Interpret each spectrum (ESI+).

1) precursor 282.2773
95.0495 6 C6H7O+
95.0874 100 C7H11+
96.0903 12
97.0650 31 C6H9O+
97.1025 45 C7H13+
98.0973 4 C6H12N+
100.0766 28 C5H10NO+
100.1075 8
101.0790 5
102.0917 7 C5H12NO+
105.0680 13 C8H9+
107.0861 25 C8H11+
108.0929 5
109.0640 12 C7H9O+
109.1016 38 C8H13+
110.1028 6
111.0817 16 C7H11O+
111.1079 6
114.0887 14
116.1054 5 C6H14NO+
119.0857 19 C9H11+
121.1043 21
123.0795 7 C8H11O+
123.1201 18
125.0985 12
126.1021 8
128.1076 8 C7H14NO+
133.1012 21 C10H13+
137.0992 5
137.1281 4
140.1312 5
147.1206 8
149.1398 6
151.1115 4 C10H15O+
240.2701 7 C16H34N+ (loss of C2H2O)
242.2535 8
Assignment: C18H36NO+; most likely C18H35NO as [M+H]+. No structure assigned. RT 803 s.

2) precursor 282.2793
95.0856 100 C7H11+
96.0740 5
96.0901 7
97.0665 15 C6H9O+
97.1009 34 C7H13+
98.1030 10
100.0761 26 C5H10NO+
100.1141 4
105.0697 14 C8H9+
106.0751 4
107.0856 25 C8H11+
109.1023 42 C8H13+
109.9716 5
110.0673 7
111.0828 14
111.1157 10 C8H15+
112.9635 5
114.0911 22 C6H12NO+
117.0709 6
119.0875 19 C9H11+
121.1012 16 C9H13+
123.0819 5 C8H11O+
123.1168 12 C9H15+
125.0919 5
128.1073 7 C7H14NO+
133.0986 6
135.1132 13
136.1166 8
137.1020 8
137.1299 9
149.1351 5
161.1346 6
222.2329 5
225.8958 4
240.2657 11
242.2473 8 C15H32NO+ (loss of C3H4)
Assignment: C18H36NO+; most likely C18H35NO as [M+H]+. No structure assigned. RT 804 s.

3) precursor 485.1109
127.0849 1
133.0997 1
149.0537 2
169.0545 2 C6H8F2N2Na+
171.0164 2
205.0870 2
208.0329 2
209.0314 2
223.0616 6
224.0613 4
225.0645 5
226.0537 3 C10H12NO3S+
226.0764 3
227.0414 4
228.0378 2
255.2377 2
256.2604 2
277.2183 2
282.0486 1 C15H8F3NNa+
283.0435 5
284.0474 3
285.0423 2
289.0779 1
299.0902 2
300.0556 3
301.0610 4
301.1443 2
301.1717 2 C21H21N2+
302.0576 4
304.0615 1
331.0673 1
333.1534 1
483.2288 2
483.2950 2
483.3572 2
485.1134 100 C23H21F3N2NaO3S+ precursor
Assignment: Tentative composition C23H21F3N2NaO3S+. Another ion of the same compound would help confirm this. RT 797 s.

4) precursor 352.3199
95.0850 100 C7H11+
97.0630 17 C6H9O+
98.1142 7
107.0868 17 C8H11+
109.1011 48 C8H13+
119.0510 8 C8H7O+
119.0893 17
121.1029 18 C9H13+
123.1177 43 C9H15+
133.0849 8
135.0472 9
135.1199 21
137.1376 10
150.1280 9 C10H16N+
151.1483 11 C11H19+
153.1309 12
155.0163 14
160.9982 8
161.1337 14 C12H17+
169.1534 13
175.1492 10 C13H19+
176.0252 12
183.9824 9
207.1045 8
209.1943 15
223.0411 9
233.2022 8
252.1266 10
285.1640 9
295.2976 8 C20H39O+ (loss of C2H3NO)
298.1597 8
298.7567 8
319.2183 8
323.8373 8
332.2343 13
337.2228 14
Assignment: Tentative composition C22H42NO2+. RT 795 s.

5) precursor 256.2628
95.0864 12 C7H11+
96.0873 3
97.0659 11 C6H9O+
97.1019 7 C7H13+
100.0764 7 C5H10NO+
102.0917 100 C5H12NO+
103.0961 5
107.0841 4
108.0894 1
109.1031 4 C8H13+
111.0779 2
111.1151 2
114.0931 6 C6H12NO+
114.1292 2
116.1076 38 C6H14NO+
117.1074 2
121.1002 5 C9H13+
123.1129 1
125.0944 2
128.1026 2
128.1444 1
130.1225 13 C7H16NO+
135.1211 4
139.1165 2
142.1185 2
144.1385 7 C8H18NO+
145.1446 1
157.0937 2
158.1571 6
159.1686 1
170.1497 1
172.1706 4 C10H22NO+ (loss of C6H12)
187.1874 2
200.2065 3
212.2368 3
256.2638 94 C16H34NO+ precursor
Assignment: C16H34NO+; most likely C16H33NO as [M+H]+. No structure assigned. Likely class: Fatty Acyls. RT 804 s.
Chance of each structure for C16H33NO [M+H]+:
- Palmitamide, CCCCCCCCCCCCCCCC(N)=O (0.10)
- N,N-dimethyltetradecanamide, CCCCCCCCCCCCCC(=O)N(C)C (0.05)
- N-methylpentadecanamide, CCCCCCCCCCCCCCC(=O)NC (0.04)
- other (0.81)

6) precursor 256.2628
95.0859 12 C7H11+
96.0855 1
97.0660 5 C6H9O+
97.1012 13 C7H13+
98.0692 2
98.1043 2
100.0770 12 C5H10NO+
100.1117 3
102.0917 100 C5H12NO+
103.0943 9
107.0868 6 C8H11+
108.0897 1
109.0996 3
111.0801 4
114.0923 4
116.1076 39 C6H14NO+
117.1116 3
121.1037 3
125.0971 4
128.1079 2
128.1444 2
130.1228 12 C7H16NO+
131.1279 2
139.1111 1
142.1246 2
144.1373 9 C8H18NO+
149.1316 2
158.1544 4 C9H20NO+ (loss of C7H14)
172.1692 5 C10H22NO+ (loss of C6H12)
186.1835 5 C11H24NO+ (loss of C5H10)
187.1879 1
200.2009 3
214.2154 1
228.2401 2
238.2495 1
256.2636 95 C16H34NO+ precursor
Assignment: C16H34NO+; most likely C16H33NO as [M+H]+. No structure assigned. Likely class: Fatty Acyls. RT 805 s.
Chance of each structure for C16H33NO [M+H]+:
- Palmitamide, CCCCCCCCCCCCCCCC(N)=O (0.10)
- N,N-dimethyltetradecanamide, CCCCCCCCCCCCCC(=O)N(C)C (0.05)
- N-methylpentadecanamide, CCCCCCCCCCCCCCC(=O)NC (0.04)
- other (0.81)

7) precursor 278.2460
95.0505 10
95.0859 100 C7H11+
97.0643 20
97.1031 6
98.0944 11
105.0708 38
105.0933 6
107.0871 18 C8H11+
109.1018 37 C8H13+
110.1046 6
111.0804 17 C7H11O+
111.1278 7
112.0858 6
117.0631 7
119.0827 21
120.0816 5
121.0976 6
123.0786 8
123.1224 6
125.1017 12
133.0990 22
137.0969 6
139.1250 6
144.9680 6
147.1134 6
149.0227 38
150.0208 6
151.9607 6
154.9848 6
160.1232 6
165.0188 6
210.1239 6
218.9405 6
233.1226 5
237.0702 7
245.0837 8
Assignment: A weak lead: FA 15:0 amide of methylamine, C16H33NO, [M+Na]+. Another ion of the same compound would help confirm this. RT 805 s.

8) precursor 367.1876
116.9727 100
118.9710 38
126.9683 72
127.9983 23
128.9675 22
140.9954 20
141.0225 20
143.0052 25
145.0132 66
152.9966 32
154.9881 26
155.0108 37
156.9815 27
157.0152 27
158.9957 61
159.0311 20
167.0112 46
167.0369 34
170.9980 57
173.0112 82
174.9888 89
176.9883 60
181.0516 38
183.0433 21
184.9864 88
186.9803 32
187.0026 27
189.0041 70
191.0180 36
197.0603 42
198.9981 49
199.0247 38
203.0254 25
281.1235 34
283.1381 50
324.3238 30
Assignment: Reads as metal adduct ion. RT 802 s.

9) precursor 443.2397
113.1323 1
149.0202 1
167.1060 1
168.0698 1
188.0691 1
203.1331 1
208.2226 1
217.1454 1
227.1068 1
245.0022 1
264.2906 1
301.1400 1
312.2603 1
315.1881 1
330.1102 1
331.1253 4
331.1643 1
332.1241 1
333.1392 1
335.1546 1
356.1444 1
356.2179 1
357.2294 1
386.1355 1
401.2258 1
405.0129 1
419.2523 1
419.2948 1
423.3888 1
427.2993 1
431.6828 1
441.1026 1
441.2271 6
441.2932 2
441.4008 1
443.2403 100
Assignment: Tentative composition C24H36NaO6+. RT 794 s.

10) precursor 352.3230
95.0857 100 C7H11+
97.0688 8
97.1044 24
105.0692 8 C8H9+
107.0858 36 C8H11+
109.1018 52 C8H13+
111.0775 15
113.0965 7 C7H13O+
119.0848 9 C9H11+
121.1015 22 C9H13+
123.1178 14 C9H15+
131.0286 8
133.1005 7 C10H13+
135.1224 12
136.1203 7
145.1031 7 C11H13+
147.0789 7 C10H11O+
147.1141 12
151.1190 8
153.1259 25 C10H17O+
154.0039 8
161.1356 9
167.1406 9
173.0246 9
175.0035 8
176.1533 7
184.0451 8
196.0416 8
214.8758 7
227.0450 7
229.0568 8
241.0691 8
245.2233 8
263.2315 9
297.7054 7
350.2343 8
Assignment: Tentative composition C22H42NO2+. RT 796 s.

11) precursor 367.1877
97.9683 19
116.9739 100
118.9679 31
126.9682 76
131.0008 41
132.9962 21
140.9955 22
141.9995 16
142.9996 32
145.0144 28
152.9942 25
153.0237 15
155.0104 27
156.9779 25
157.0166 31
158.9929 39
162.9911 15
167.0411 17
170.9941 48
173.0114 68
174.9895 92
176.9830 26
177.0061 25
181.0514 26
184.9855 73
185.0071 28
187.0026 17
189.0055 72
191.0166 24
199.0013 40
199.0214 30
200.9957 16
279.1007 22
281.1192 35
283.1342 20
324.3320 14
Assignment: Reads as metal adduct ion. RT 804 s.

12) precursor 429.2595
95.0861 5 C7H11+
97.1020 7 C7H13+
115.9587 5
119.0825 5
121.0996 15
131.0893 4
137.0385 5
139.1078 6 C7H16NaO+
163.0249 5
163.1512 4
164.0120 5
169.1180 27 C8H18NaO2+
170.1247 10
171.0030 18
173.1368 5
181.0329 7
184.0105 7
187.9770 4
189.0146 46 C8H6NaO4+
190.0160 4
203.1428 6
300.1065 4
301.1441 43 C16H22NaO4+
302.1679 6
309.2709 9
311.2970 29
312.3029 8
315.1907 4 C18H28NaO3+
316.2321 7
317.1348 64 C16H22NaO5+
318.1472 11
319.2142 4
427.1961 6
427.2407 5
427.3151 6
429.2628 100 C24H38NaO5+ precursor
Assignment: Tentative composition C24H38NaO5+. RT 795 s.

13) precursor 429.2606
121.0982 6
121.1177 5
130.0832 6
135.0769 12 C7H12NaO+
139.1158 13
145.0124 5
155.1032 5 C7H16NaO2+
163.0149 9
169.1251 24
171.0018 16
172.0121 10
185.1156 11
189.0155 51 C8H6NaO4+
189.0496 7
203.0549 5
231.0450 5
253.0874 6
262.8754 5
263.1190 5
301.1400 58 C16H22NaO4+
302.1591 6
311.2949 51
312.2900 12
313.1663 5
315.1252 11
317.1366 75 C16H22NaO5+
318.1512 14
341.1608 5
348.2316 5
359.1721 8
363.2083 8
369.2107 6
407.7748 6
427.2523 7
427.3055 8
429.2606 100 C24H38NaO5+ precursor
Assignment: Tentative composition C24H38NaO5+. RT 794 s.

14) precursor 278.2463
95.0869 100 C7H11+
96.0861 9
97.0641 21
97.1020 25 C7H13+
100.0738 16 C5H10NO+
105.0706 18
107.0863 31 C8H11+
109.1017 63 C8H13+
110.0937 5 C5H13NNa+
111.0781 10 C5H12NaO+
112.0834 8
112.1138 11 C7H14N+
114.0908 6 C6H12NO+
118.0694 6
118.9754 6
119.0782 6
121.0294 12
121.1030 15 C9H13+
123.0777 11 C6H12NaO+
126.9780 7
133.0994 20
135.1163 21
137.1354 6
147.1130 9
149.0218 38
150.0383 6
155.1367 6
157.1030 5
162.9812 6
163.9113 6
177.9843 6
191.0028 6
208.0955 5
241.1589 6
251.0115 6
276.0239 6
Assignment: A weak lead: FA 15:0 amide of methylamine, C16H33NO, [M+Na]+. Another ion of the same compound would help confirm this. RT 806 s.

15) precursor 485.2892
95.0856 3
99.0498 2
101.0700 2
103.0655 2
105.0687 3
109.0653 3
111.0799 4 C7H11O+
127.0739 6 C7H11O2+
129.0898 3
130.0458 2
133.1010 100 C10H13+
133.1366 2
134.1025 12
143.1068 2
147.0830 3
149.0960 17 C10H13O+
153.1030 5
168.9918 2
171.1051 3
174.1337 2
195.0038 2
200.2018 3
210.1055 2
213.9288 3
257.2854 2
259.9232 2
284.0389 2
296.1250 2
301.0604 2
330.2147 2
361.1337 2
371.1354 2
373.1375 2
399.9361 2
458.1650 2
483.2373 2
Assignment: [M+H]+ of C29H40O6; best candidate, uncertain: CCCc1ccc(C2OC(C(O)CO)C3OC(c4ccc(CCC)cc4)OC(CCC)C3O2)cc1. Likely class: Benzene and substituted derivatives. RT 792 s.
Chance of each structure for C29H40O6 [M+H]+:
- CCCc1ccc(C2OC(C(O)CO)C3OC(c4ccc(CCC)cc4)OC(CCC)C3O2)cc1 (0.70)
- other (0.30)

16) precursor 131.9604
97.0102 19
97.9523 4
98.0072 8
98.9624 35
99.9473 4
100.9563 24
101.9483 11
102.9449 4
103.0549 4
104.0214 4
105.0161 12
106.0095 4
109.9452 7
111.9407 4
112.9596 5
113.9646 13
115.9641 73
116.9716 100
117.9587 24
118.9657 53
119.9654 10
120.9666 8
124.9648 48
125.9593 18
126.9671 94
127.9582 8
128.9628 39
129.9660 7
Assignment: Reads as inorganic or metal-containing ion. RT 802 s.

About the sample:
Sample origin: Penicillium solitum
Instrument: compact
Preparation in this study: Cultures grown on Cheese Curd Agar, extracted with acetonitrile, analysed by LC-MS/MS on a Bruker compact instrument.
Sample metadata: method: LC-MS/MS, Bruker compact; genotype: laeA knockout; medium: Cheese Curd Agar; extract: acetonitrile
Dataset: 20200304 WT laeA P.solitum extracts
